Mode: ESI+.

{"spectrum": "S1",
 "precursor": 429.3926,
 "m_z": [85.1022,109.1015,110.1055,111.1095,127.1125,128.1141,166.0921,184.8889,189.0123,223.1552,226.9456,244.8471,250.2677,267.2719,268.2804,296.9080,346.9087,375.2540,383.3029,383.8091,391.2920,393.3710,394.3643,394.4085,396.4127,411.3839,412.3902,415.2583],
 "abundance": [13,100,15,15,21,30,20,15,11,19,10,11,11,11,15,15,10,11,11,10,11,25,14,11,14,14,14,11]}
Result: Tentative composition C26H53O4+. Much of the strong signal is not assigned to this ion. RT 526 s.

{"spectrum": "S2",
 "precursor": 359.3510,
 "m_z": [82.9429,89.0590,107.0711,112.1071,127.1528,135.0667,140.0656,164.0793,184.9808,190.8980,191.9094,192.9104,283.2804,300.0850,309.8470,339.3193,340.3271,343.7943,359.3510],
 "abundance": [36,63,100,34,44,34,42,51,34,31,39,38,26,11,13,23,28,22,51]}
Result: Ion formula C22H47O3+; adduct and structure open. A better scan would help confirm this. Much of the strong signal is not assigned to this ion. RT 540 s.

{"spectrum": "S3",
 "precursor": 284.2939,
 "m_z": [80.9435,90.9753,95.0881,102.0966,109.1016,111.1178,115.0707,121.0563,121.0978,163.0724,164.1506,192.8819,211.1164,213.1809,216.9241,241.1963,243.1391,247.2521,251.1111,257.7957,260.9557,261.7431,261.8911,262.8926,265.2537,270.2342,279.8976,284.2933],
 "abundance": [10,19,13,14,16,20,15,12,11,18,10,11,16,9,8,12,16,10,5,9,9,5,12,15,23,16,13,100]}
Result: Tentative composition C18H38NO+. Much of the strong signal is not assigned to this ion. RT 483 s.

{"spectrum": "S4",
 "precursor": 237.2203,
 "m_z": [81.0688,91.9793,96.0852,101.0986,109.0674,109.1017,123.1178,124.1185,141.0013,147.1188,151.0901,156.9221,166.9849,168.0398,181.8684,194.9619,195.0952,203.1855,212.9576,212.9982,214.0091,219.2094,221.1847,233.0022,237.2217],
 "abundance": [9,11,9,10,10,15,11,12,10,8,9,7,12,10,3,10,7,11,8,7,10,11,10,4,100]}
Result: Ion formula C16H29O+; adduct and structure open. A better scan would help confirm this. RT 447 s.

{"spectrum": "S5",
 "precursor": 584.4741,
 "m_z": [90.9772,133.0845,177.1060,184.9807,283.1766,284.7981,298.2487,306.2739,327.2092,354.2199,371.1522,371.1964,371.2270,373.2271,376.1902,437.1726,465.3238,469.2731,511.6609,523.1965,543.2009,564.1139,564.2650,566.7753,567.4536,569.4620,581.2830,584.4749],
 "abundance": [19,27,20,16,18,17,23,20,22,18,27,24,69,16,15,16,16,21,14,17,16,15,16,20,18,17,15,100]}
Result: Tentative composition C30H66NO9+. Much of the strong signal is not assigned to this ion. RT 448 s.

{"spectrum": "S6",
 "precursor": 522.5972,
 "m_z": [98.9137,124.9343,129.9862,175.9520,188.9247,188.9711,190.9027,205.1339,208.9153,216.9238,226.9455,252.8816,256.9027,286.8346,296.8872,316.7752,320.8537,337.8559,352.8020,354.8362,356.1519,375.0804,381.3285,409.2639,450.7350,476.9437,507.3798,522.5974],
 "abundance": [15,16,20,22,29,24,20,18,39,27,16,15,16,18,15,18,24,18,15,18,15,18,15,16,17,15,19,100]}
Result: Tentative composition C36H76N+. Much of the strong signal is not assigned to this ion. RT 587 s.

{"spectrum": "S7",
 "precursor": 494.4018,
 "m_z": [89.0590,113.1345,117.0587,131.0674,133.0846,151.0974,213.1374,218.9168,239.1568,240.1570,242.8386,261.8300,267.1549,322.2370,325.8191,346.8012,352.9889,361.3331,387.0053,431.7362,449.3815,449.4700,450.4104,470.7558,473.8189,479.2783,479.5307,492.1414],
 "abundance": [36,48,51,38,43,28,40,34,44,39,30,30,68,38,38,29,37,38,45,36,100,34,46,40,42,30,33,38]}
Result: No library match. No formula scored well. Neutral losses: CO2 to 450.4104, CH3NO to 449.3815. Low-mass fragments fit 89.0590 C4H9O2+. RT 504 s.

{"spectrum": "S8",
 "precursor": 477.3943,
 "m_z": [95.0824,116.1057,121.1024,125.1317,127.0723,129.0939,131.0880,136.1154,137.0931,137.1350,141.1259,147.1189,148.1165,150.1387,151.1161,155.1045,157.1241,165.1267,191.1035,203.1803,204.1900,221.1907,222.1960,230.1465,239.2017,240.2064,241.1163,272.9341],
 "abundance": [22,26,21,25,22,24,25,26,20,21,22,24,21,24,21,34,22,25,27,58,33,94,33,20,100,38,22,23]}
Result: Ion formula C30H53O4+; adduct and structure open. Much of the strong signal is not assigned to this ion. RT 441 s.

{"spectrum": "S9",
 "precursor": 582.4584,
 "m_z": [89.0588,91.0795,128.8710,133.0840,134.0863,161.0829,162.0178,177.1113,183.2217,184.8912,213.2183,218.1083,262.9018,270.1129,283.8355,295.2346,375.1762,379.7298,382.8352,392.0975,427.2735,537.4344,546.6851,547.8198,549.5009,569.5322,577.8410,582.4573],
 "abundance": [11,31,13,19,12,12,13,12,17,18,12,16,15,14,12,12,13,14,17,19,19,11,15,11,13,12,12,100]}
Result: Tentative composition C30H64NO9+. This spectrum alone may not be enough to confirm it. Much of the strong signal is not assigned to this ion. RT 500 s.

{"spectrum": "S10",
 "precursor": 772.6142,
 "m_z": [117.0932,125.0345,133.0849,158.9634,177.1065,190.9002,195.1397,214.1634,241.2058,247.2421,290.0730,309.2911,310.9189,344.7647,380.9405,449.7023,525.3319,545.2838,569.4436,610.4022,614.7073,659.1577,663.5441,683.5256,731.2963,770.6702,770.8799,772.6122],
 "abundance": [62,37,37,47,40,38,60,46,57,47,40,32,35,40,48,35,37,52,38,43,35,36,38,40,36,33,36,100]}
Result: Tentative composition C40H86NO12+. This ion alone may not settle the call. Much of the strong signal is not assigned to this ion. RT 528 s.

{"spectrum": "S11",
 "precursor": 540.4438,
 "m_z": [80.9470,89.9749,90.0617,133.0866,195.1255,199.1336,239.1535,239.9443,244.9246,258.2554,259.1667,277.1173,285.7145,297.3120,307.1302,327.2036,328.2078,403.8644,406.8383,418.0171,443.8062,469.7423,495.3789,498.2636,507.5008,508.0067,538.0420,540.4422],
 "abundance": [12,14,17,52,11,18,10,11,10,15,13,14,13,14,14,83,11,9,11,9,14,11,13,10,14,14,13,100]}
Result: Tentative composition C28H62NO8+. A better scan would help confirm this. RT 451 s.

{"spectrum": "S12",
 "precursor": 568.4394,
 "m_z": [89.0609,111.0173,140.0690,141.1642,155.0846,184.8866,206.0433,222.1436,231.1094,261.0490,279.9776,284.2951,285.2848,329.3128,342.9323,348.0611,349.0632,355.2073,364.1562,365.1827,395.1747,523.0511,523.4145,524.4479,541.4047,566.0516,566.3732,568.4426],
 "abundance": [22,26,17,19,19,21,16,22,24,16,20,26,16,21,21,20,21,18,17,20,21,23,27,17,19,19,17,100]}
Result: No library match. No formula scored well. Neutral losses: CO2 to 524.4479, CH3NO to 523.4145. Low-mass fragments fit 141.1642 C10H21+, 89.0609 C4H9O2+. RT 482 s.

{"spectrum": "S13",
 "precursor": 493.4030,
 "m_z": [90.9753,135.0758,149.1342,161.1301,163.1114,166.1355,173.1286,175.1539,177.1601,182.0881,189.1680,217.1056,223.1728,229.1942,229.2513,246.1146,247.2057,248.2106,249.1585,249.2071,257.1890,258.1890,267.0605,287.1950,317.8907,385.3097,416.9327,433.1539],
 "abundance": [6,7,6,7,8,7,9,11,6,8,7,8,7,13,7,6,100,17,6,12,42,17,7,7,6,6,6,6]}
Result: Tentative composition C34H53O2+. This ion alone may not settle the call. RT 430 s.

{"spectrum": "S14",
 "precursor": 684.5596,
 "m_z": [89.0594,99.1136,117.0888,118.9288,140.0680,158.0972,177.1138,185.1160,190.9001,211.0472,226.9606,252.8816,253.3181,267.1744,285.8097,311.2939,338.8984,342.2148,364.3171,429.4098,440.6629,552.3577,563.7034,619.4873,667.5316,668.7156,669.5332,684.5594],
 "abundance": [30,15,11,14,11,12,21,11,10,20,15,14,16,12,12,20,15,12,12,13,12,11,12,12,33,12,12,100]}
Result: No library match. No formula scored well. Neutral losses: NH3 to 667.5316. Low-mass fragments fit 158.0972 C11H12N+, 89.0594 C4H9O2+. RT 531 s.

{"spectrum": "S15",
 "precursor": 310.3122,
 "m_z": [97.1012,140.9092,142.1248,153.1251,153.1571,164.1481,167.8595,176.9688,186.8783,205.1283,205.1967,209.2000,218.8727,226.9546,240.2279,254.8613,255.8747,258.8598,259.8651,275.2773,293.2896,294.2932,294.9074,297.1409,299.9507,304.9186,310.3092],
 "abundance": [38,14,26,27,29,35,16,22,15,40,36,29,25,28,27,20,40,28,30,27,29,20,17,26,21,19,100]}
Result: Tentative composition C20H40NO+. This spectrum alone may not be enough to confirm it. Much of the strong signal is not assigned to this ion. RT 487 s.

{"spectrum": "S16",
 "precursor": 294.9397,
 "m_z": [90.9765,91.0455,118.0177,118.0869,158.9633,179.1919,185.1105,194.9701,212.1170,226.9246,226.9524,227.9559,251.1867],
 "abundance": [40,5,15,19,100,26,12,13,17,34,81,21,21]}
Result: Likely inorganic or metal-containing ion. RT 596 s.

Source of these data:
Species named by the depositors: Homo sapiens
Mass spectrometer: maXis
Study design: Personal beauty products brought in by volunteers were analysed by LC-MS/MS to catalogue ingredients that later appear on skin. The products were sampled before the study (T0) and when volunteers returned to their normal routine (weeks 7-9). Each run is one product from one volunteer.
Sample: method: UPLC-Q-TOF maXis positive mode; material: personal beauty product
Study: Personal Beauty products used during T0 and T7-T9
